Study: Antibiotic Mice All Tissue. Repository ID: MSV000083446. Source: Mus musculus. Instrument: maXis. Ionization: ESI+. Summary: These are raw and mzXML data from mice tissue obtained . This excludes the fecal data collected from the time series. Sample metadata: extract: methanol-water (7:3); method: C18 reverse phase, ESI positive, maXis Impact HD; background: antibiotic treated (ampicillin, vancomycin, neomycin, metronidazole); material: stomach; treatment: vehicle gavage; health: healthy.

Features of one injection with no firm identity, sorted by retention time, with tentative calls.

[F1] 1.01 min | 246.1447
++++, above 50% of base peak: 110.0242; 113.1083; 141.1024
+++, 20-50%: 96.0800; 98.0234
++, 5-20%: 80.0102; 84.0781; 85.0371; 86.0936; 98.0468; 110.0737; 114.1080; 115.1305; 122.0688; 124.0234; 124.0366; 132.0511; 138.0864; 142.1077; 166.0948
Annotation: Tentative composition C10H20N3O4+. This spectrum alone may not be enough to confirm it. (p = 0.62).
Peak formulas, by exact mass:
- m/z 96.0800 C6H10N+
- m/z 98.0234 C4H4NO2+
- m/z 110.0242 C5H4NO2+
- m/z 138.0864 C3H12N3O3+
- m/z 141.1024 C7H13N2O+
Structure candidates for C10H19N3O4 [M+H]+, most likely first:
- 0.15 Asn-Leu, CC(C)CC(NC(=O)C(N)CC(N)=O)C(=O)O
- 0.85 something else

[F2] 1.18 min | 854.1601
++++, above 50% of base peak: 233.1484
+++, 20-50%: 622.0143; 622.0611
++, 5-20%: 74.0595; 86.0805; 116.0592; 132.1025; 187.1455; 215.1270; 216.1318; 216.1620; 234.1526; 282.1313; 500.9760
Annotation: Fragments with one fitting formula: 132.1025 C6H14NO2+, 74.0595 C3H8NO+.

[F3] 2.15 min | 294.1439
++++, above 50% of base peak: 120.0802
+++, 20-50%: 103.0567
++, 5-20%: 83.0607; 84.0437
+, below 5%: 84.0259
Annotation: Tentatively Gln-Phe, NC(=O)CCC(N)C(=O)NC(Cc1ccccc1)C(=O)O or a related isomer (C14H19N3O4, [M+H]+). Class: Carboxylic acids and derivatives. (p = 0.66).
Peak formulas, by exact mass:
- m/z 83.0607 C4H7N2+
- m/z 84.0437 C4H6NO+
- m/z 120.0802 C8H10N+
Structure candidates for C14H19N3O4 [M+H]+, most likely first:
- 0.66 Gln-Phe, NC(=O)CCC(N)C(=O)NC(Cc1ccccc1)C(=O)O
- 0.34 something else

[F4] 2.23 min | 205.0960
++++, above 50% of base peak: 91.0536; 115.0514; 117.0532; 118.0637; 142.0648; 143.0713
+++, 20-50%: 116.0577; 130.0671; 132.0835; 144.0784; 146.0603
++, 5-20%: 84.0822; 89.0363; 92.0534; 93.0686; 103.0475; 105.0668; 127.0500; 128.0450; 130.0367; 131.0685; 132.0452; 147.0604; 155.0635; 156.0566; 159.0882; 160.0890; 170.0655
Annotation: Tentative composition C11H13N2O2+. This scan alone may not settle the call. (p = 0.89).
Peak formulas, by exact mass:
- m/z 91.0536 C7H7+
- m/z 93.0686 C7H9+
- m/z 105.0668 C3H9N2O2+
- m/z 118.0637 C8H8N+ (loss of C3H5NO2)
- m/z 127.0500 C5H7N2O2+ (loss of C6H6)
- m/z 132.0452 C8H6NO+ (loss of C3H7NO)
- m/z 142.0648 C10H8N+ (loss of CH5NO2)
- m/z 143.0713 C10H9N+•
- m/z 146.0603 C9H8NO+ (loss of C2H5NO)

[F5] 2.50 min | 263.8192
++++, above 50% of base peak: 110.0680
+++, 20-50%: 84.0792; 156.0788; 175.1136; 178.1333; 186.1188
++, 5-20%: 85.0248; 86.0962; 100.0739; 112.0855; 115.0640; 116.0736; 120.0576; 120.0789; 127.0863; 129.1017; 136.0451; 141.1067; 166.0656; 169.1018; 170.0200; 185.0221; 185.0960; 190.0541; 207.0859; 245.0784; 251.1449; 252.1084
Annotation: Tentative composition C3BrKNO2S2+. Some main peaks are unassigned, so the spectrum may be mixed.

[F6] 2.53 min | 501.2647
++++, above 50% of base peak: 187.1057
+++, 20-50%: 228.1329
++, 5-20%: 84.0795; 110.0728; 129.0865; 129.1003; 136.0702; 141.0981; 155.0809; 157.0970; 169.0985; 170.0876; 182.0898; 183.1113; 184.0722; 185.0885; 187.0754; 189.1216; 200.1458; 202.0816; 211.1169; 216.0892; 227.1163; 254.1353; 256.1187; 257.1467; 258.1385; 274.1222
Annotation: Fragments with one fitting formula: 84.0795 C5H10N+.

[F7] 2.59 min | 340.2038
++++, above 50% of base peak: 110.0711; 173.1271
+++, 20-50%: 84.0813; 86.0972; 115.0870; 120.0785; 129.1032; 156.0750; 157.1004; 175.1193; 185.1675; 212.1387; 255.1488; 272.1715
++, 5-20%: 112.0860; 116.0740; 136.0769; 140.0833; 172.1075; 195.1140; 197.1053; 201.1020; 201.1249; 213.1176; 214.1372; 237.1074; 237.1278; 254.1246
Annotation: Fragments with one fitting formula: 157.1004 C12H13+, 115.0870 C5H11N2O+, 86.0972 C5H12N+, 84.0813 C5H10N+.

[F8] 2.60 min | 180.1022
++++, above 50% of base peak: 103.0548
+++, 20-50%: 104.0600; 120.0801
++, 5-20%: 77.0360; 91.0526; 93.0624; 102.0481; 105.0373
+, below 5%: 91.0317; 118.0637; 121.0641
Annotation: Tentative composition C10H14NO2+. Possibly formed in the source. (p = 0.51).
Peak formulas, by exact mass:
- m/z 103.0548 C8H7+ (loss of C2H7NO2)
- m/z 118.0637 C8H8N+ (loss of C2H6O2)
- m/z 120.0801 C8H10N+ (loss of C2H4O2)
- m/z 121.0641 C8H9O+ (loss of C2H5NO)
